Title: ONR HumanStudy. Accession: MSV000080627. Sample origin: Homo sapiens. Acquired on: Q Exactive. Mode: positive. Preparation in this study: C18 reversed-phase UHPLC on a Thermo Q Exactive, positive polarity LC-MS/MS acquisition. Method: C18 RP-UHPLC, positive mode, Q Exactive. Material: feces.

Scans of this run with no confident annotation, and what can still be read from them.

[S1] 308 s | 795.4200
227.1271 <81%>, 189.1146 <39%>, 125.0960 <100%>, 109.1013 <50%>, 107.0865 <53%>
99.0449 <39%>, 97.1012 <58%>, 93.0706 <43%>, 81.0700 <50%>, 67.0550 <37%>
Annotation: By mass alone: 109.1013 C8H13+, 107.0865 C8H11+, 97.1012 C7H13+.

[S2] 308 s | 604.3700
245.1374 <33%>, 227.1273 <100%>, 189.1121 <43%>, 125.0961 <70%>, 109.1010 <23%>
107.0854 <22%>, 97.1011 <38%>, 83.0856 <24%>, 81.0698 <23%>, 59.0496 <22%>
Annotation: Assigned ions: 227.1273 C12H19O4+, 189.1121 C9H17O4+, 125.0961 C8H13O+, 97.1011 C7H13+. Tentative composition C30H54NO11+.

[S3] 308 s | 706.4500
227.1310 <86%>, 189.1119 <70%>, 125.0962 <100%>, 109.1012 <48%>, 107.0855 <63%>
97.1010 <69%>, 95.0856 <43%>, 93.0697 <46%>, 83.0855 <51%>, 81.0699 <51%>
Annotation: By mass alone: 107.0855 C8H11+, 97.1010 C7H13+, 83.0855 C6H11+. Ranked ion formulas (unconfirmed): C39H64NO10+ 0.14.

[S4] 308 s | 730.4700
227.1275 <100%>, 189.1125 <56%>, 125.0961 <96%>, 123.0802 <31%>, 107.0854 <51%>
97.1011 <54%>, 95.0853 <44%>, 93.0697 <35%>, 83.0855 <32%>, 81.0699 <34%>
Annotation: Tentative composition C36H69NNaO12+. Another ion of the same compound would help confirm this. Estimated probability 0.80.

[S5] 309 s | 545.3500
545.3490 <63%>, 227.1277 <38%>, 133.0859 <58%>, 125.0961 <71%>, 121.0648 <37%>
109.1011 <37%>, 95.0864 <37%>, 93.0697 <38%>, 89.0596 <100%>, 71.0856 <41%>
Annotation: Tentative composition C32H49O7+. This scan alone may not settle the call. Estimated probability 0.56.

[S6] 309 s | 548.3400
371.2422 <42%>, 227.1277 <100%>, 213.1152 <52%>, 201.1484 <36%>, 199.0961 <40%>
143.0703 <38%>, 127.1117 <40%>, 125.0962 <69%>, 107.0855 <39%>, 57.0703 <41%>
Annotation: Tentative composition C27H50NO10+. Estimated probability 0.81.

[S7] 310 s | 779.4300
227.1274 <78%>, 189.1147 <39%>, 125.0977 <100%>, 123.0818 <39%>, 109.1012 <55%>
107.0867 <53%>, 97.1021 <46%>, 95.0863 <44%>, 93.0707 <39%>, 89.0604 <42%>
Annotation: By mass alone: 109.1012 C8H13+, 107.0867 C8H11+, 97.1021 C7H13+.

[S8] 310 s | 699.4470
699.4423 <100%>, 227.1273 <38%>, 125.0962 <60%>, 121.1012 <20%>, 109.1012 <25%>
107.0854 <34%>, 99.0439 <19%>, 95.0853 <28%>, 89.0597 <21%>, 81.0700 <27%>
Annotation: By mass alone: 109.1012 C8H13+, 107.0854 C8H11+, 81.0700 C6H9+.

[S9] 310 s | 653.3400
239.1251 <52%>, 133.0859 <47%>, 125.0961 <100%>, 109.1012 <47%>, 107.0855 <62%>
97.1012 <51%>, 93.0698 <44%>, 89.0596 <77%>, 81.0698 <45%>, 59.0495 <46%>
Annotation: By mass alone: 107.0855 C8H11+, 97.1012 C7H13+, 89.0596 C4H9O2+. Commonly read as 89.0596 (polyethylene glycol unit), though other structures fit.

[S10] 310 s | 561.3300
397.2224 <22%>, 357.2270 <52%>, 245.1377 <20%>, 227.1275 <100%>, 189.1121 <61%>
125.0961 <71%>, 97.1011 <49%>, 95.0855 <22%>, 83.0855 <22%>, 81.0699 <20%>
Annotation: By mass alone: 97.1011 C7H13+, 95.0855 C7H11+, 83.0855 C6H11+.

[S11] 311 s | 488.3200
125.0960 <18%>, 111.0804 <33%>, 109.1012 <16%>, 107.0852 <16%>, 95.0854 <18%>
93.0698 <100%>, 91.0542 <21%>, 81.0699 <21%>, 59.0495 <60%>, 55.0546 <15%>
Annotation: By mass alone: 93.0698 C7H9+, 91.0542 C7H7+, 59.0495 C3H7O+. Commonly read as 91.0542 (benzyl or tropylium), though other structures fit. Ranked ion formulas (unconfirmed): C25H46NO8+ 0.31. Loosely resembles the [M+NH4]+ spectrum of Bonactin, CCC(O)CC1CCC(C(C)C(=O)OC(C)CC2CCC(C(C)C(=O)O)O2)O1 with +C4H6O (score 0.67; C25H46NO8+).

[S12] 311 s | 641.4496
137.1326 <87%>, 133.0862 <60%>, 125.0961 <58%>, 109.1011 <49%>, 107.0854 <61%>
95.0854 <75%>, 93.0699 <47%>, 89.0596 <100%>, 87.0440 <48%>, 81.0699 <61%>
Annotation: By mass alone: 137.1326 C10H17+, 95.0854 C7H11+, 89.0596 C4H9O2+. Commonly read as 89.0596 (polyethylene glycol unit), though other structures fit. Ranked ion formulas (unconfirmed): C32H65O12+ 0.11.

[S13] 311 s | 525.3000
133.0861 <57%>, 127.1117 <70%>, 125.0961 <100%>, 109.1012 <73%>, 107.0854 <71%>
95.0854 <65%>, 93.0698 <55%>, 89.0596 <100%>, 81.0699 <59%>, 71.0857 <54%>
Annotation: By mass alone: 109.1012 C8H13+, 107.0854 C8H11+, 89.0596 C4H9O2+. Commonly read as 89.0596 (polyethylene glycol unit), though other structures fit.

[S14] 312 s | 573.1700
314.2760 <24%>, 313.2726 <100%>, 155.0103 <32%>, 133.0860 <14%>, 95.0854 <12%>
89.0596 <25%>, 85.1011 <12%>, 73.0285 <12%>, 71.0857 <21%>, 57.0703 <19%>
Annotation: Likely formula C30H30O10 ([M+Na]+, ion C30H30NaO10+). Another ion of the same compound would help confirm this. Estimated probability 0.72.

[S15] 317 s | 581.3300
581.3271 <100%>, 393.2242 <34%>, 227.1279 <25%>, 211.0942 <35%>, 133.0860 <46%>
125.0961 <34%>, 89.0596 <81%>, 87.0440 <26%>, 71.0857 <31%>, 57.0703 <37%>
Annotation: Assigned ions: 211.0942 C9H16NaO4+, 133.0860 C6H13O3+, 125.0961 C8H13O+, 89.0596 C4H9O2+, 71.0857 C5H11+, 57.0703 C4H9+. Tentative composition C29H50NaO10+.

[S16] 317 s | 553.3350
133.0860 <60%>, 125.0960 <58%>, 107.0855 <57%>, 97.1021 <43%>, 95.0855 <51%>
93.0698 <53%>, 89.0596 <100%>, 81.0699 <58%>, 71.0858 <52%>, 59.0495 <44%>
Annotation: Tentative composition C28H50NaO9+.

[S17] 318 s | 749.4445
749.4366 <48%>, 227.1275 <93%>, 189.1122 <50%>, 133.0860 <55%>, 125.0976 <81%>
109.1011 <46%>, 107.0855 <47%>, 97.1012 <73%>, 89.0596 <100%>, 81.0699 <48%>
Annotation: By mass alone: 97.1012 C7H13+, 89.0596 C4H9O2+, 81.0699 C6H9+. Commonly read as 89.0596 (polyethylene glycol unit), though other structures fit.

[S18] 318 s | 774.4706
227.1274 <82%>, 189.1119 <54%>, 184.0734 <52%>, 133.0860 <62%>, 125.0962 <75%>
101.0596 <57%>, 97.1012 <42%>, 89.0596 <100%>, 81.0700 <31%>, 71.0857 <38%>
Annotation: By mass alone: 97.1012 C7H13+, 89.0596 C4H9O2+, 71.0857 C5H11+. Commonly read as 89.0596 (polyethylene glycol unit), though other structures fit.

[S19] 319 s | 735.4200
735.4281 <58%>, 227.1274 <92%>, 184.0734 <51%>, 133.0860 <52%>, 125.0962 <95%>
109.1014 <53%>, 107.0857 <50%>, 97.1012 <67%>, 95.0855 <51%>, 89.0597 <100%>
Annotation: By mass alone: 109.1014 C8H13+, 97.1012 C7H13+, 89.0597 C4H9O2+. Commonly read as 89.0597 (polyethylene glycol unit), though other structures fit.

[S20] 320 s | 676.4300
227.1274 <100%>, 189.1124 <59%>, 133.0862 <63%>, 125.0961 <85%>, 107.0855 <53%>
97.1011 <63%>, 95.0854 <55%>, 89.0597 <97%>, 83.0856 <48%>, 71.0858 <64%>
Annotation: By mass alone: 97.1011 C7H13+, 89.0597 C4H9O2+, 71.0858 C5H11+. Commonly read as 89.0597 (polyethylene glycol unit), though other structures fit.

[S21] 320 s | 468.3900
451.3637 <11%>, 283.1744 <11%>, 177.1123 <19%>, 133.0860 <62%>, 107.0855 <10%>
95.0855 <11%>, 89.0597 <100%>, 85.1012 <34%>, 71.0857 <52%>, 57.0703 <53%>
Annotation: Losses from the precursor: NH3 to 451.3637. Fragments: 71.0857 C5H11+, 57.0703 C4H9+. [M+NH4]+ of C24H50O7; a weak lead is Hexaethylene glycol monododecyl ether, CCCCCCCCCCCCOCCOCCOCCOCCOCCOCCO or something close to it. Likely class: Organooxygen compounds. Estimated probability 0.54.
Ranked candidates for C24H50O7 [M+NH4]+: Hexaethylene glycol monododecyl ether, CCCCCCCCCCCCOCCOCCOCCOCCOCCOCCO (54%); other (46%)

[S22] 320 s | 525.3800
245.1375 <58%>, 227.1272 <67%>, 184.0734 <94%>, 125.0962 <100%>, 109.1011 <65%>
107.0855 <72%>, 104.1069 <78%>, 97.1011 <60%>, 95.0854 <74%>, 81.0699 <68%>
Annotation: By mass alone: 107.0855 C8H11+, 104.1069 C5H14NO+, 95.0854 C7H11+. Commonly read as 104.1069 (choline), though other structures fit.

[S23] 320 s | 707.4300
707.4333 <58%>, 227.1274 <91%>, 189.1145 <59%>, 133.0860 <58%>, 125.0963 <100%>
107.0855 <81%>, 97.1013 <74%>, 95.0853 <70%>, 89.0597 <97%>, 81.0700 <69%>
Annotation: By mass alone: 107.0855 C8H11+, 97.1013 C7H13+, 89.0597 C4H9O2+. Commonly read as 89.0597 (polyethylene glycol unit), though other structures fit.

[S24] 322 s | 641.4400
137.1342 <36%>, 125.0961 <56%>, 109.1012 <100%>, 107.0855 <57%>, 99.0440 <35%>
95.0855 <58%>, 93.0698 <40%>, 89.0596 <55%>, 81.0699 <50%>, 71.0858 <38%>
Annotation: By mass alone: 109.1012 C8H13+, 107.0855 C8H11+, 95.0855 C7H11+.

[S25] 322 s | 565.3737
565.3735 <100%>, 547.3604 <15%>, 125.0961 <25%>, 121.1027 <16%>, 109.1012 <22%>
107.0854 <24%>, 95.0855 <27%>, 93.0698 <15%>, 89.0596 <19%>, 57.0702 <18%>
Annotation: Losses from the precursor: H2O to 547.3604. Tentative composition C30H54NaO8+. Another ion of the same compound would help confirm this. Estimated probability 0.60.

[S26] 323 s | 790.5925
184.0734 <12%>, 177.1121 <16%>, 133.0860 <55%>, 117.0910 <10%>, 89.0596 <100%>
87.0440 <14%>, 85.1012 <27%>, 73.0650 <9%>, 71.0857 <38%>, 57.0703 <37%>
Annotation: Likely formula C39H80O14 ([M+NH4]+, ion C39H84NO14+). Estimated probability 0.89.
Ranked candidates for C39H80O14 [M+NH4]+: CCCCCCCCCCCCCOCCOCCOCCOCCOCCOCCOCCOCCOCCOCCOCCOCCOCCO (26%); CC(C)CCCCCCCCCCOCCOCCOCCOCCOCCOCCOCCOCCOCCOCCOCCOCCOCCO (5%); other (69%)

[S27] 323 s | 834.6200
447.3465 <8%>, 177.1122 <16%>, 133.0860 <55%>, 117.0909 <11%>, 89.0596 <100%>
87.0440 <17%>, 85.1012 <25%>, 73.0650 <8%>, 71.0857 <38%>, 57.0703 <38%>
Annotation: Likely formula C41H84O15 ([M+NH4]+, ion C41H88NO15+). Estimated probability 0.82.
Ranked candidates for C41H84O15 [M+NH4]+: CCCCCCCCCCCCCOCCOCCOCCOCCOCCOCCOCCOCCOCCOCCOCCOCCOCCOCCO (28%); CC(C)CCCCCCCCCCOCCOCCOCCOCCOCCOCCOCCOCCOCCOCCOCCOCCOCCOCCO (6%); other (66%)

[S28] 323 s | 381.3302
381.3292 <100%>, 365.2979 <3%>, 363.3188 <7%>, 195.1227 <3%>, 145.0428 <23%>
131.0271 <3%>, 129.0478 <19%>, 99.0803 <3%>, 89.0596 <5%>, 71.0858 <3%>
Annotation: Losses from the precursor: H2O to 363.3188. By mass alone: 89.0596 C4H9O2+, 71.0858 C5H11+. Commonly read as 89.0596 (polyethylene glycol unit), though other structures fit.

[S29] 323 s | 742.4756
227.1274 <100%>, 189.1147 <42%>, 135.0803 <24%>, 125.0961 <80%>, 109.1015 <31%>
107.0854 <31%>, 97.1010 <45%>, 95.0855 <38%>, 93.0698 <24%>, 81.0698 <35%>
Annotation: Tentatively the lipid PC 30:1 (C38H74NO8P, [M+K]+). Another ion of the same compound would help confirm this. Estimated probability 0.52.

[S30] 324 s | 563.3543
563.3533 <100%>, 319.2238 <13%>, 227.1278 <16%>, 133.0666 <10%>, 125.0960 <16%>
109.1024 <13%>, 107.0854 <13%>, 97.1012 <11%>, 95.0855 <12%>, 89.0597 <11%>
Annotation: Tentative composition C30H52NaO8+.

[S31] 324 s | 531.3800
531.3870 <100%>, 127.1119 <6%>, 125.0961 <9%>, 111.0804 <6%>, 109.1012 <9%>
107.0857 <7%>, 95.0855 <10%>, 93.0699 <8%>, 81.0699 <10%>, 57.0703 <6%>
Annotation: By mass alone: 109.1012 C8H13+, 95.0855 C7H11+, 81.0699 C6H9+. Ranked ion formulas (unconfirmed): C31H51N2O5+ 0.18.

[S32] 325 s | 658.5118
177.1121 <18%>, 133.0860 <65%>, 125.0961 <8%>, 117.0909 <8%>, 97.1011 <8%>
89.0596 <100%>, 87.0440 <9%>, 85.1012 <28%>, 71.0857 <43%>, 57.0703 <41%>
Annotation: [M+NH4]+ of C33H68O11; a weak lead is C13-Alcohol-10-ethoxylate, CCCCCCCCCCCCCOCCOCCOCCOCCOCCOCCOCCOCCOCCOCCO or something close to it. Estimated probability 0.52.
Ranked candidates for C33H68O11 [M+NH4]+: C13-Alcohol-10-ethoxylate, CCCCCCCCCCCCCOCCOCCOCCOCCOCCOCCOCCOCCOCCOCCO (38%); CC(C)CCCCCCCCCCOCCOCCOCCOCCOCCOCCOCCOCCOCCOCCO (4%); other (58%)

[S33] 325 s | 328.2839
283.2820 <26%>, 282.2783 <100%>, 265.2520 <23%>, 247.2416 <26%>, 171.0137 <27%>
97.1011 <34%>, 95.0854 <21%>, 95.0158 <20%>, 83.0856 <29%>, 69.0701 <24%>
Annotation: Losses from the precursor: CH2O2 to 282.2783. Fragments: 282.2783 C18H36NO+, 97.1011 C7H13+, 83.0856 C6H11+. Likely formula C19H37NO3 ([M+H]+, ion C19H38NO3+). Estimated probability 0.85.

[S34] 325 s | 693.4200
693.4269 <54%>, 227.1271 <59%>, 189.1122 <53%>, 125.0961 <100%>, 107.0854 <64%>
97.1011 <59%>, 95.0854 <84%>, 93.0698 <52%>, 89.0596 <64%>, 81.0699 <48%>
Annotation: By mass alone: 107.0854 C8H11+, 95.0854 C7H11+, 89.0596 C4H9O2+. Commonly read as 89.0596 (polyethylene glycol unit), though other structures fit. Ranked ion formulas (unconfirmed): C38H61O11+ 0.14.
